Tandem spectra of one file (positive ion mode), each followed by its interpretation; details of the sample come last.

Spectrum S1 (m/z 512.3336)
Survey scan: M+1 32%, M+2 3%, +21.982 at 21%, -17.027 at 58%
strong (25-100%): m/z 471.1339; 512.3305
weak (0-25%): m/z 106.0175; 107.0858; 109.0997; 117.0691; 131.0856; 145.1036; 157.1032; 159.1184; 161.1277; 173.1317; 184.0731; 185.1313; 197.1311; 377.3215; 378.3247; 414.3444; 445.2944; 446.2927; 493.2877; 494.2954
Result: Small ions: 131.0856 C10H11+, 107.0858 C8H11+. RT 710 s. Energy setting: 15.

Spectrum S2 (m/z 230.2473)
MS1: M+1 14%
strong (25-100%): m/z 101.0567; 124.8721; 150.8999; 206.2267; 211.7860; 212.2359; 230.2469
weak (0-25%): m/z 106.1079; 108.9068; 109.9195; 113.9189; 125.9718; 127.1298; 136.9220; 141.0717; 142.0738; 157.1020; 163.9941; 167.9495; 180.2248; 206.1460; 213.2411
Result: Tentative composition C14H32NO+. Much of the strong signal is not assigned to this ion. RT 702 s. Energy setting: 15.

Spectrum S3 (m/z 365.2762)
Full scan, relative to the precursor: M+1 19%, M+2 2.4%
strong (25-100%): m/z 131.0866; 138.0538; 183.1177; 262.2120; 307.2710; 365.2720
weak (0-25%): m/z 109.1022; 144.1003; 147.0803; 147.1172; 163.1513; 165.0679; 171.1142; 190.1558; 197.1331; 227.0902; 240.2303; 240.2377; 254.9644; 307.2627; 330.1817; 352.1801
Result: Tentative composition C19H38N2NaO3+. This scan alone may not settle the call. RT 696 s. Energy setting: 15.

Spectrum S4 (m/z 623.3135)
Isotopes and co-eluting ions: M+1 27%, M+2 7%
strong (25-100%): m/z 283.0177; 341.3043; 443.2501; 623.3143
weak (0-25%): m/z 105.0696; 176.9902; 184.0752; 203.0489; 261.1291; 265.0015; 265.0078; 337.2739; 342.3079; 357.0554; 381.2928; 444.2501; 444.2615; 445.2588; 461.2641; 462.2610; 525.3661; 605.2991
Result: Ion formula C27H53NaO12P+; adduct and structure open. RT 743 s. Energy setting: 15.

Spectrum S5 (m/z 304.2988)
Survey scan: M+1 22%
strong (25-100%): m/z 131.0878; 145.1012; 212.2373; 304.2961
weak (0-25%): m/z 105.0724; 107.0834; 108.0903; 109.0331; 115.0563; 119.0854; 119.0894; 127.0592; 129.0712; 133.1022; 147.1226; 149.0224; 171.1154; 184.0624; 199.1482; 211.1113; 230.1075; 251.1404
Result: Small ions: 119.0854 C9H11+. RT 729 s. Energy setting: 15.

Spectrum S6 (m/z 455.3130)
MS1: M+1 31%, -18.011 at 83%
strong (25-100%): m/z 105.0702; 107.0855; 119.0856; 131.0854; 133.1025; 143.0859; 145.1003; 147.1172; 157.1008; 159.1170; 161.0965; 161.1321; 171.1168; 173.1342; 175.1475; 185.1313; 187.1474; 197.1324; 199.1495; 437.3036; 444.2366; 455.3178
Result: Ion formula C29H43O4+; adduct and structure open. RT 709 s. Energy setting: 15.
Peaks: 455.3178: C29H43O4+ precursor; 437.3036: C29H41O3+ (H2O lost); 197.1324: C15H17+; 175.1475: C13H19+; 171.1168: C13H15+; 161.1321: C12H17+; 161.0965: C11H13O+; 159.1170: C12H15+; 157.1008: C12H13+; 147.1172: C11H15+; 143.0859: C11H11+; 131.0854: C10H11+; 119.0856: C9H11+; 107.0855: C8H11+; 105.0702: C8H9+

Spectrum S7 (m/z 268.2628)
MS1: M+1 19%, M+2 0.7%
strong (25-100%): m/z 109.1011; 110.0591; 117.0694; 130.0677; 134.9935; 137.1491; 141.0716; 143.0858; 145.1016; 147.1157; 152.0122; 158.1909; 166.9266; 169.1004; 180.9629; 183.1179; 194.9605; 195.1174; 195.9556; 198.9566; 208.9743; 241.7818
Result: Ion formula C17H34NO+; adduct and structure open. This scan alone may not settle the call. Much of the strong signal is not assigned to this ion. RT 718 s. Energy setting: 15.

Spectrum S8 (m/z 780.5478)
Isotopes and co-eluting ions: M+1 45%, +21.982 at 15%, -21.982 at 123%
strong (25-100%): m/z 184.0735; 597.4818; 721.4752; 780.5472
weak (0-25%): m/z 125.0001; 146.9821; 185.0772; 575.5034; 576.5035; 598.4867; 599.4896; 722.4762
Result: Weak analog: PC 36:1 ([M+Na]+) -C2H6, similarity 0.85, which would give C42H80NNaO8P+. RT 733 s. Energy setting: 15.

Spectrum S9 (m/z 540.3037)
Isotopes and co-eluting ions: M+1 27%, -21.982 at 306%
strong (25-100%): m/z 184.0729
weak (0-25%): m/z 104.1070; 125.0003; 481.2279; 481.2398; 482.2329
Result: Tentative composition C26H48NNaO7P+. Likely class: Glycerophospholipids. RT 742 s. Energy setting: 15.
Peaks: 104.1070: C5H14NO+

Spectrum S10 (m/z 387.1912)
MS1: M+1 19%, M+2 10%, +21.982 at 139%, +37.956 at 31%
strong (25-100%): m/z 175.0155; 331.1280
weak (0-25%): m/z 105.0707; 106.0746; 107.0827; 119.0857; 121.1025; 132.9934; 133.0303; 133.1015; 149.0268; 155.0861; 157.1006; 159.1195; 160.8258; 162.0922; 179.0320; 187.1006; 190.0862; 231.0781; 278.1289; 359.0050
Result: Small ions: 155.0861 C12H11+, 133.1015 C10H13+, 119.0857 C9H11+, 105.0707 C8H9+. RT 721 s. Energy setting: 15.

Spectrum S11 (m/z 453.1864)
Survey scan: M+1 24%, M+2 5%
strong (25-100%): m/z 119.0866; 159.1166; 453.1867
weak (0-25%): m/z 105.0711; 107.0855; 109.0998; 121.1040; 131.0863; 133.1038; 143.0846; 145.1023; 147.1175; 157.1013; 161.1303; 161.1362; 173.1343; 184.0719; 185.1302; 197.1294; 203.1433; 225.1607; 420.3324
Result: Tentative composition C24H30NaO7+. This spectrum alone may not be enough to confirm it. RT 717 s. Energy setting: 15.
Peaks: 453.1867: C24H30NaO7+ precursor; 203.1433: C14H19O+; 159.1166: C12H15+; 157.1013: C12H13+; 147.1175: C11H15+; 145.1023: C11H13+; 131.0863: C10H11+; 119.0866: C9H11+; 107.0855: C8H11+

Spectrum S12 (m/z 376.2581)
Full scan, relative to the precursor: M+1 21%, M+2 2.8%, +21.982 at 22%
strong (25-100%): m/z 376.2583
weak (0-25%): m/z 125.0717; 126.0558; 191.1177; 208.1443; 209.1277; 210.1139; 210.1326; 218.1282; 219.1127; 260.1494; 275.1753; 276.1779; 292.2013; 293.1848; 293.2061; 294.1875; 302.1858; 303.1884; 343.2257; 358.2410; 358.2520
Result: Tentatively CC(C)(C)C(=O)Nc1cc(NC(=O)C(C)(C)C)cc(NC(=O)C(C)(C)C)c1 or a related isomer (C21H33N3O3, [M+H]+). Likely class: Benzene and substituted derivatives. RT 711 s. Energy setting: 15.
Chance of each structure for C21H33N3O3 [M+H]+: CC(C)(C)C(=O)Nc1cc(NC(=O)C(C)(C)C)cc(NC(=O)C(C)(C)C)c1 0.41; other 0.59
Peaks: 376.2583: C21H34N3O3+ precursor; 302.1858: C17H24N3O2+ (C4H10O lost); 292.2013: C16H26N3O2+ (C5H8O lost); 275.1753: C16H23N2O2+ (C5H11NO lost); 219.1127: C12H15N2O2+ (C9H19NO lost); 218.1282: C12H16N3O+ (C9H18O2 lost); 208.1443: C11H18N3O+ (C10H16O2 lost); 191.1177: C11H15N2O+ (C10H19NO2 lost); 126.0558: C6H8NO2+; 125.0717: C6H9N2O+

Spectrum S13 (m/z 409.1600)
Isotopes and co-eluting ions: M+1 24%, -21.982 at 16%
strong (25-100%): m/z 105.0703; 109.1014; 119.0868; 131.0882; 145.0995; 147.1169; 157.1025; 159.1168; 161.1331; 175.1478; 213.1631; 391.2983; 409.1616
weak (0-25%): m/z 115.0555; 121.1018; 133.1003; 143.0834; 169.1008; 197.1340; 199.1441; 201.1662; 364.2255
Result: Tentative composition C22H26NaO6+. RT 703 s. Energy setting: 15.
Peaks: 409.1616: C22H26NaO6+ precursor; 213.1631: C16H21+ (C6H5NaO6 lost); 175.1478: C13H19+; 169.1008: C13H13+; 161.1331: C12H17+; 159.1168: C12H15+; 147.1169: C11H15+; 121.1018: C9H13+; 109.1014: C8H13+; 105.0703: C8H9+

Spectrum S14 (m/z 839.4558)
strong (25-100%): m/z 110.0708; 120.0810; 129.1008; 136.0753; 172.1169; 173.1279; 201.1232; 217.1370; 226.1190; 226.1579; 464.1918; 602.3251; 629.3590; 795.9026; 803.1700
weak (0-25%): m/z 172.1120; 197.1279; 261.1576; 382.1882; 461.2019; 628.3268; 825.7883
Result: Small ions: 172.1120 C12H14N+, 120.0810 C8H10N+, 110.0708 C5H8N3+. The spectrum may be mixed. RT 707 s. Energy setting: 15.

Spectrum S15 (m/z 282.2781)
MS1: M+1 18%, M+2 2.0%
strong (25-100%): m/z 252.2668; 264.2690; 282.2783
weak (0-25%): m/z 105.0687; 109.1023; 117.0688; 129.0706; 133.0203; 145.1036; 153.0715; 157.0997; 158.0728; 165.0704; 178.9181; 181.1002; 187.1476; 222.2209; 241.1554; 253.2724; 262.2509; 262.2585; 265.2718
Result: Ion formula C18H36NO+; adduct and structure open. This scan alone may not settle the call. RT 725 s. Energy setting: 15.

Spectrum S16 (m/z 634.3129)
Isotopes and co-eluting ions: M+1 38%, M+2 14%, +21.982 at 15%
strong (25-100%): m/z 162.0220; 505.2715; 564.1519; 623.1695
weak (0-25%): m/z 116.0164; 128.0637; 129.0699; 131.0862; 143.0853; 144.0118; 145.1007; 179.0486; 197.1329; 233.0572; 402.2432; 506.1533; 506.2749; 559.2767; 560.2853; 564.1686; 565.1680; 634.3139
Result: Tentative composition C32H48N3O8S+. RT 712 s. Energy setting: 15.

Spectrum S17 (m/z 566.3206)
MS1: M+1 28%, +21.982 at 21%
strong (25-100%): m/z 184.0730; 566.3191
weak (0-25%): m/z 104.1071; 125.0005; 166.0629; 185.0782; 341.3042; 506.2316; 507.2406; 548.3085
Result: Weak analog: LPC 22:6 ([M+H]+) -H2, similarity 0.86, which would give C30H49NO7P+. Tentative formulas, best first: C30H49NO7P+ (63% of fragment height). If right, neutral C30H48NO7P, [M+H]+. Under C30H49NO7P+: assigned ions: 341.3042 C21H41O3+, 184.0730 C5H15NO4P+, 166.0629 C5H13NO3P+, 125.0005 C2H6O4P+, 104.1071 C5H14NO+. RT 738 s. Energy setting: 15.

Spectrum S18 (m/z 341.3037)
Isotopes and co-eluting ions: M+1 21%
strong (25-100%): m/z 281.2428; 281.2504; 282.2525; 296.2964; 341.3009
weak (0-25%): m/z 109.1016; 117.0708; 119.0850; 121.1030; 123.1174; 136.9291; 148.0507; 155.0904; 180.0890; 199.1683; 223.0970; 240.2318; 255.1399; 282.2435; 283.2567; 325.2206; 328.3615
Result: Tentative composition C21H41O3+. Much of the strong signal is not assigned to this ion. RT 743 s. Energy setting: 15.

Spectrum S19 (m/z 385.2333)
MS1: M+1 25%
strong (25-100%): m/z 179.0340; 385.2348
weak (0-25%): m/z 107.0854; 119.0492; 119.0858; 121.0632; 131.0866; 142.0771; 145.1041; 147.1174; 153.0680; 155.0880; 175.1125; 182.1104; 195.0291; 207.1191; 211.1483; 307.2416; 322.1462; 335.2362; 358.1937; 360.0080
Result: Tentative composition C22H34NaO4+. RT 730 s. Energy setting: 15.
Chance of each structure for C22H34O4 [M+Na]+: Epoxysiderol, CC(=O)OC1CC2C(C)(CO)CCCC2(C)C2CCC3CC12C1OC31C 0.04; Isolinearol, CC(=O)OCC1(C)C(O)CCC2(C)C1CC(O)C13C=C(C)C(CCC21)C3 0.03; Linearol, C=C1CC23CC1CCC2C1(C)CCC(O)C(C)(COC(C)=O)C1CC3O 0.03; other 0.90
Peaks: 385.2348: C22H34NaO4+ precursor; 211.1483: C16H19+ (C6H15NaO4 lost); 179.0340: C9H7O4+; 175.1125: C12H15O+; 147.1174: C11H15+; 142.0771: C11H10+•; 131.0866: C10H11+; 121.0632: C6H10NaO+; 119.0858: C9H11+; 119.0492: C8H7O+; 107.0854: C8H11+

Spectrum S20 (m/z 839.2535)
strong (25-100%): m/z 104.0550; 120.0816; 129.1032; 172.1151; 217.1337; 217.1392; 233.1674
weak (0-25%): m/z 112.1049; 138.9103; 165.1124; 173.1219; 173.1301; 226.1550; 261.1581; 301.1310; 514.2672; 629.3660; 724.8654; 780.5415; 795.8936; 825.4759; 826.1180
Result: Small ions: 129.1032 C6H13N2O+, 120.0816 C8H10N+. The spectrum may be mixed. RT 716 s. Energy setting: 15.

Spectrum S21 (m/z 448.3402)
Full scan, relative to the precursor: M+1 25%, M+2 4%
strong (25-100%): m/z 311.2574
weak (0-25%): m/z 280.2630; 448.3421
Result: Ion formula C27H46NO4+; adduct and structure open. This scan alone may not settle the call. RT 741 s. Energy setting: 15.
Peaks: 448.3421: C27H46NO4+ precursor; 311.2574: C19H35O3+ (C8H11NO lost); 280.2630: C18H34NO+ (C9H12O3 lost)

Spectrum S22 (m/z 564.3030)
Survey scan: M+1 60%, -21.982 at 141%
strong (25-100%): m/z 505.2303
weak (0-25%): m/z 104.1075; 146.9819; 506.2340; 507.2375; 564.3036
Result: Ion formula C28H48NNaO7P+; adduct and structure open. Another ion of the same compound would help confirm this. RT 735 s. Energy setting: 15.

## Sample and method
Instrument: Waters SYNAPT G2-S
